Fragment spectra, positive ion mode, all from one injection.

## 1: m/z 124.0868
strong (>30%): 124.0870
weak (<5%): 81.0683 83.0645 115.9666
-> C6H10N3+; most likely C6H9N3 as [M+H]+. No structure assigned. Retention 10.9 min.

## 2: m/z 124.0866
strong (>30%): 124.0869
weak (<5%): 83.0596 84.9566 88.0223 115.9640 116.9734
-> Composition C6H10N3+; not identified further. A better scan would help confirm this. Retention 10.9 min.

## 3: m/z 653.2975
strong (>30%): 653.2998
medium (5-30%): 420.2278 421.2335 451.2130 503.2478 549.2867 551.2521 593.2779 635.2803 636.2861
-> Best ion formula, uncertain: C37H41N4O7+. Retention 10.8 min.
Peak assignments: 593.2779: C35H37N4O5+ (C2H4O2 lost); 635.2803: C37H39N4O6+ (H2O lost); 653.2998: C37H41N4O7+ precursor

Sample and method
Species: Citrus sinensis
Instrument: maXis 4G
Preparation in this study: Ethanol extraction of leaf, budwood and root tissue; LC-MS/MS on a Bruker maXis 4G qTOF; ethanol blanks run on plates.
Extract: ethanol
Disease rating: 3.5
Health: Sick
Genotype: rootstock Sour Orange
Material: Leaf
Strain: Parson Brown scion
Setting: orchard grove
Study: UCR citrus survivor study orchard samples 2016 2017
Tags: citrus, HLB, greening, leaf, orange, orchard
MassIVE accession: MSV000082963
